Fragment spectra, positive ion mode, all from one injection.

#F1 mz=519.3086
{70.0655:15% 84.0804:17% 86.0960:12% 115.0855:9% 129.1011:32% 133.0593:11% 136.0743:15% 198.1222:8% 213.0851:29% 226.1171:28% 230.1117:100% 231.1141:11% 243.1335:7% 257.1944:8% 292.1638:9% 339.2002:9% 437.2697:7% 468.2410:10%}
Small ions: 115.0855 C5H11N2O+, 86.0960 C5H12N+, 84.0804 C5H10N+, 70.0655 C4H8N+. Possible markers: 84.0804 (lysine or pipecolate immonium). RT = 224 s

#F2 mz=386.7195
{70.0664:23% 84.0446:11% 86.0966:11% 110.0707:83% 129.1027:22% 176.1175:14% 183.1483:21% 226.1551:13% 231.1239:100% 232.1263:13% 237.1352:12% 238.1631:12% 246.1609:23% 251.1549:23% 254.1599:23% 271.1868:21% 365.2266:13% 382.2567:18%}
Small ions: 129.1027 C6H13N2O+, 110.0707 C5H8N3+, 86.0966 C5H12N+, 84.0446 C4H6NO+. Possible markers: 110.0707 (histidine immonium). RT = 169 s

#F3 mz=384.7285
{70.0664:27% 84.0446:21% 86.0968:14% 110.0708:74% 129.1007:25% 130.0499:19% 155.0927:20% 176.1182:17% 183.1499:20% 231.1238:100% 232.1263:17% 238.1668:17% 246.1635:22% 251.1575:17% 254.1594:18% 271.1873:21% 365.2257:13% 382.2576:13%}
Small ions: 130.0499 C5H8NO3+, 110.0708 C5H8N3+, 86.0968 C5H12N+, 84.0446 C4H6NO+. Possible markers: 110.0708 (histidine immonium), 84.0446 (glutamate or glutamine fragment). RT = 96 s

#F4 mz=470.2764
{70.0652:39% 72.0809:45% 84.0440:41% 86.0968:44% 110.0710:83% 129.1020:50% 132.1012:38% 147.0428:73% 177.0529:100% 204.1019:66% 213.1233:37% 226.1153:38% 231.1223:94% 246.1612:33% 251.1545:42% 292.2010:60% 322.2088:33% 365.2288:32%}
Small ions: 86.0968 C5H12N+, 84.0440 C4H6NO+, 72.0809 C4H10N+, 70.0652 C4H8N+. Possible markers: 86.0968 (leucine or isoleucine immonium), 84.0440 (glutamate or glutamine fragment), 70.0652 (proline immonium). RT = 223 s

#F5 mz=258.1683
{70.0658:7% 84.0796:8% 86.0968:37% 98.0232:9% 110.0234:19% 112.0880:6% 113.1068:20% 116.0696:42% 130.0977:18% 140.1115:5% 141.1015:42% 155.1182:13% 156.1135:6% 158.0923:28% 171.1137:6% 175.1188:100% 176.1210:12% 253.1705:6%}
Best ion formula, uncertain: C13H24NO4+. The call may need more than this one scan. RT = 117 s

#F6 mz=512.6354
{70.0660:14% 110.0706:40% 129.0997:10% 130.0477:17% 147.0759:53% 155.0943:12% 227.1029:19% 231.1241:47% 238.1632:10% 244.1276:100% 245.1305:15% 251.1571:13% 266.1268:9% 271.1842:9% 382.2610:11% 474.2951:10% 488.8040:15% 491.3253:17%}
Small ions: 147.0759 C5H11N2O3+, 110.0706 C5H8N3+. Possible markers: 110.0706 (histidine immonium). RT = 174 s

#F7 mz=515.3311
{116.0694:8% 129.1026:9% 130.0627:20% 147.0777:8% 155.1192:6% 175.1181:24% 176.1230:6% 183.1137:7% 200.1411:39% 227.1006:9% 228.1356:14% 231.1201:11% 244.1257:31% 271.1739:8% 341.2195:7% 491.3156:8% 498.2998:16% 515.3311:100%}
Ion C22H43N8O6+, likely [M+H]+ of C22H42N8O6; structure open. RT = 121 s.
Fragment ions: 129.1026: C6H13N2O+; 175.1181: C6H15N4O2+; 231.1201: C7H15N6O3+; 244.1257: C5H18N5O6+; 271.1739: C10H21N7O2+•; 498.2998: C22H40N7O6+ loss of NH3; 515.3311: C22H43N8O6+ (precursor)

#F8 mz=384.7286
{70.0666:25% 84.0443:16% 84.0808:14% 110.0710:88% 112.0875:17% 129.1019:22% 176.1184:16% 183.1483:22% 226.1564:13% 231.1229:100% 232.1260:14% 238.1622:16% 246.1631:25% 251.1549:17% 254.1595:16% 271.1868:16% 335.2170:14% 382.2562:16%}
Small ions: 84.0808 C5H10N+, 84.0443 C4H6NO+. Possible markers: 84.0443 (glutamate or glutamine fragment). RT = 171 s

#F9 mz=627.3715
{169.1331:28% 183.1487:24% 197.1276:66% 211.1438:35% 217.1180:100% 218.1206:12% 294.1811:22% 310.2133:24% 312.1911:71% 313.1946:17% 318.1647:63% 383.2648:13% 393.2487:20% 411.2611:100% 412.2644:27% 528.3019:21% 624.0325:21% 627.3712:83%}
[M+H]+ of C29H50N6O9; a weak lead is CCC(C)C(NC(=O)C1CCCN1C(=O)C(N)C(C)C)C(=O)NC(C(=O)N1CCCC1C(=O)NC(C(=O)O)C(C)O)C(C)O or something close to it. RT = 196 s.
Fragment ions: 169.1331: C9H17N2O+; 183.1487: C10H19N2O+; 197.1276: C10H17N2O2+; 211.1438: C11H19N2O2+; 294.1811: C15H24N3O3+; 312.1911: C15H26N3O4+; 318.1647: C13H24N3O6+; 528.3019: C24H42N5O8+ loss of C5H9NO; 627.3712: C29H51N6O9+ (precursor)
Structure candidates for C29H50N6O9 [M+H]+, most likely first: CCC(C)C(NC(=O)C1CCCN1C(=O)C(N)C(C)C)C(=O)NC(C(=O)N1CCCC1C(=O)NC(C(=O)O)C(C)O)C(C)O 0.38; CC(C)CC(NC(=O)C1CCCN1C(=O)C(N)C(C)C)C(=O)NC(C(=O)N1CCCC1C(=O)NC(C(=O)O)C(C)O)C(C)O (in silico) 0.04; other 0.58

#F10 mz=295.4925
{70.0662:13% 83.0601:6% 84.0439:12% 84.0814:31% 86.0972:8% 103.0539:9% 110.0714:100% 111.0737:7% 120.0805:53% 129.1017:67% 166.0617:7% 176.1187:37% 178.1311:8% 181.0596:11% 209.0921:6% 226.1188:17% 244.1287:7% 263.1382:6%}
Small ions: 86.0972 C5H12N+, 84.0814 C5H10N+, 84.0439 C4H6NO+, 83.0601 C4H7N2+. Possible markers: 84.0814 (lysine or pipecolate immonium). RT = 193 s

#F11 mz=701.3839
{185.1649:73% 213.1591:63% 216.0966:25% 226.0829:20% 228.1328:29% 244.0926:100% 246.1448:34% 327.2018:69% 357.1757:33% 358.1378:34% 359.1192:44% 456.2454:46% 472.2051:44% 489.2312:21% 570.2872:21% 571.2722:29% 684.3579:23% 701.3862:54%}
Losses from the precursor: NH3 to 684.3579. RT = 211 s

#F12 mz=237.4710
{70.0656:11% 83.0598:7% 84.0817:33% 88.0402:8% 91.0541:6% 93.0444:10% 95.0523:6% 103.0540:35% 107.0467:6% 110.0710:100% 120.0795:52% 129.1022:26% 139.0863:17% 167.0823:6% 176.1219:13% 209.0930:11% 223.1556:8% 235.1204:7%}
Unassigned. RT = 192 s

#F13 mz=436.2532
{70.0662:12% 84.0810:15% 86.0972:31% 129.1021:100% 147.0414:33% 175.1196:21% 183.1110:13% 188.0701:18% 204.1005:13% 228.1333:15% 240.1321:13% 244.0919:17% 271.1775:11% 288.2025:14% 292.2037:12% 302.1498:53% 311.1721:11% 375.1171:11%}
Small ions: 129.1021 C6H13N2O+, 84.0810 C5H10N+. RT = 212 s

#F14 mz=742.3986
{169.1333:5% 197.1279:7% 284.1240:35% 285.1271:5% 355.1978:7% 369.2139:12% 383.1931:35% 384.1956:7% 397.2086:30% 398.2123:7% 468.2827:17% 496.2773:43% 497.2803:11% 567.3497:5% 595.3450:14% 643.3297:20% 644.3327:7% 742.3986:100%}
[M+H]+ of C33H55N7O12; a weak lead is CCC(C)C(NC(=O)C(CCC(=O)O)NC(=O)CNC(=O)C1CCCN1C(=O)C(N)C(C)C)C(=O)NC(C(=O)NC(CCC(=O)O)C(=O)O)C(C)C or something close to it. RT = 207 s.
Fragment ions: 169.1333: C9H17N2O+; 197.1279: C10H17N2O2+; 355.1978: C16H27N4O5+; 496.2773: C23H38N5O7+; 643.3297: C28H47N6O11+ loss of C5H9NO; 742.3986: C33H56N7O12+ (precursor)
Structure candidates for C33H55N7O12 [M+H]+, most likely first: CCC(C)C(NC(=O)C(CCC(=O)O)NC(=O)CNC(=O)C1CCCN1C(=O)C(N)C(C)C)C(=O)NC(C(=O)NC(CCC(=O)O)C(=O)O)C(C)C 0.62; CC(C)CC(NC(=O)C(CCC(=O)O)NC(=O)CNC(=O)C1CCCN1C(=O)C(N)C(C)C)C(=O)NC(C(=O)NC(CCC(=O)O)C(=O)O)C(C)C (in silico) 0.03; other 0.35

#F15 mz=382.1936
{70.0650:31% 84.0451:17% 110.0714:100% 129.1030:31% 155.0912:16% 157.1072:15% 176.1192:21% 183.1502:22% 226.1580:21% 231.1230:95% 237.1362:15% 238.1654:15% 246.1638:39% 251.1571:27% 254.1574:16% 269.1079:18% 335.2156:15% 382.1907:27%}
Ion C16H29N3NaO6+, likely [M+Na]+ of C16H29N3O6; structure open. Another ion of the same compound would help confirm this. RT = 159 s.
Fragment ions: 70.0650: C4H8N+; 84.0451: C4H6NO+; 110.0714: C5H8N3+; 176.1192: C12H16O+•; 231.1230: C11H19O5+; 238.1654: C10H24NO5+; 382.1907: C16H29N3NaO6+ (precursor)

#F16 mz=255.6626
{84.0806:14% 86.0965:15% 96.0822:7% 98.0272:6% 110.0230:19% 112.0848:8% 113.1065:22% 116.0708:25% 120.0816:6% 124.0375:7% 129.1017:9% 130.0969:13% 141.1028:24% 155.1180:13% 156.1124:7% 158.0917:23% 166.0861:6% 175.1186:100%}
Unknown. RT = 123 s

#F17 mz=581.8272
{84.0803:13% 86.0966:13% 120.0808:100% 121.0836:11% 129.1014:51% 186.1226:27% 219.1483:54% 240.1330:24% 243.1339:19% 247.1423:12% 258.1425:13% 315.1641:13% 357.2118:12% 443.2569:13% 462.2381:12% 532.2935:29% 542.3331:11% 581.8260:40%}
Small ions: 120.0808 C8H10N+, 86.0966 C5H12N+, 84.0803 C5H10N+. Possible markers: 120.0808 (phenylalanine immonium). RT = 204 s

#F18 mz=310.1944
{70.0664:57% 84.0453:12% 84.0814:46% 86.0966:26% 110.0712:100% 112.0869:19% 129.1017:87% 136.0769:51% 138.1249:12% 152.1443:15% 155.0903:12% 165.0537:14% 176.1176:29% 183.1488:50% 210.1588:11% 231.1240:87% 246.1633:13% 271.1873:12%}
Small ions: 86.0966 C5H12N+, 84.0814 C5H10N+. Possible markers: 86.0966 (leucine or isoleucine immonium), 84.0814 (lysine or pipecolate immonium). RT = 200 s

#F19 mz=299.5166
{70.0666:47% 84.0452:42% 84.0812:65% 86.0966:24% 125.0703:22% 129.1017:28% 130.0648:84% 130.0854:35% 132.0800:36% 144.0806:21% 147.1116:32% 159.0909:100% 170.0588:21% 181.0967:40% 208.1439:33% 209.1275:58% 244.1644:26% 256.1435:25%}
Small ions: 86.0966 C5H12N+, 84.0812 C5H10N+. Possible markers: 86.0966 (leucine or isoleucine immonium), 84.0812 (lysine or pipecolate immonium). RT = 182 s

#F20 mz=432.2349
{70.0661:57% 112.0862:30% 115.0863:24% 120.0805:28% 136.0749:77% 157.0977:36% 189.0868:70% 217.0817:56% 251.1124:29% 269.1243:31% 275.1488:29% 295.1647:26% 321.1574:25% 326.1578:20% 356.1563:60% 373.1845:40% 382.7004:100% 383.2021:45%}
Small ions: 120.0805 C8H10N+, 115.0863 C5H11N2O+, 112.0862 C5H10N3+. Possible markers: 120.0805 (phenylalanine immonium). RT = 203 s

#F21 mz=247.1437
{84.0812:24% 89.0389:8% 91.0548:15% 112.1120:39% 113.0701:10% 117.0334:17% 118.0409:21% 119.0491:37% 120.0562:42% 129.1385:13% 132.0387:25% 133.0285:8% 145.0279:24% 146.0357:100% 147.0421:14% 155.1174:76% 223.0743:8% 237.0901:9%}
Tentative formulas, best first: C14H19N2O2+ 0.71. Under C14H19N2O2+: peaks explained: 155.1174 C8H15N2O+, 145.0279 C9H5O2+, 133.0285 C8H5O2+, 119.0491 C8H7O+, 117.0334 C8H5O+, 113.0701 C5H9N2O+, 112.1120 C7H14N+, 91.0548 C7H7+, 89.0389 C7H5+, 84.0812 C5H10N+. RT = 210 s

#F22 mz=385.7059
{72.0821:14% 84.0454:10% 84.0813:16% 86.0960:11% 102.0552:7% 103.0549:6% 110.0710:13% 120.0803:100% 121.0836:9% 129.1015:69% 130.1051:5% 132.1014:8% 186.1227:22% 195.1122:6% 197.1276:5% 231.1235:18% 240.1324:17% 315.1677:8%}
Small ions: 120.0803 C8H10N+, 103.0549 C8H7+, 102.0552 C4H8NO2+, 86.0960 C5H12N+, 84.0813 C5H10N+. Possible markers: 120.0803 (phenylalanine immonium), 84.0813 (lysine or pipecolate immonium). RT = 202 s

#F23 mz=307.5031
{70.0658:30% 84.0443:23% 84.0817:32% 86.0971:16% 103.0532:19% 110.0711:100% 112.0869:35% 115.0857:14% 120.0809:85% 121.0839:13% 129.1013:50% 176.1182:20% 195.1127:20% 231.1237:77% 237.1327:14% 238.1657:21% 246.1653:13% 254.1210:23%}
Small ions: 103.0532 C8H7+, 86.0971 C5H12N+, 84.0443 C4H6NO+, 70.0658 C4H8N+. Possible markers: 86.0971 (leucine or isoleucine immonium), 84.0443 (glutamate or glutamine fragment), 70.0658 (proline immonium). RT = 189 s

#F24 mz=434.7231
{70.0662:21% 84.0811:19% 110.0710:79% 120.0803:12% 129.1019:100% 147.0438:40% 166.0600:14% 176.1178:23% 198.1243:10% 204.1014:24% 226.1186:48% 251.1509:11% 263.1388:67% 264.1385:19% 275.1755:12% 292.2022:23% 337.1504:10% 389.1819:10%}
Small ions: 120.0803 C8H10N+, 84.0811 C5H10N+. Possible markers: 84.0811 (lysine or pipecolate immonium). RT = 215 s

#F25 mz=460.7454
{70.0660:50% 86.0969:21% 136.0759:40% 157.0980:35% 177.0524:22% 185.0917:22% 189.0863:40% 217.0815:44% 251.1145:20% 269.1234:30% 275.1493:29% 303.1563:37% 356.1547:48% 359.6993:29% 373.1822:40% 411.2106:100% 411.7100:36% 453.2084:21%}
Small ions: 136.0759 C8H10NO+, 86.0969 C5H12N+. Possible markers: 136.0759 (tyrosine immonium), 86.0969 (leucine or isoleucine immonium). RT = 195 s

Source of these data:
Source given for the study: food metagenome
Acquired on: maXis
Study design: Untargeted metabolomics of a plate of diverse complex foods from the Global FoodOmics project, extracted with ethanol. The runs cover many different foods with no controlled comparison, plus solvent blanks and a standard mix.
Preparation in this study: Standard ethanol extraction of food; C18 reversed-phase UHPLC, Bruker maXis Impact, positive polarity LC-MS/MS.
Method: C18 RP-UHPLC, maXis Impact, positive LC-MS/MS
Extract: ethanol
Dataset: GFOP - Food - Plate13 complex
Tags: Global FoodOmics, GFOP, food, complex foods, metabolome, microbiome
Accession: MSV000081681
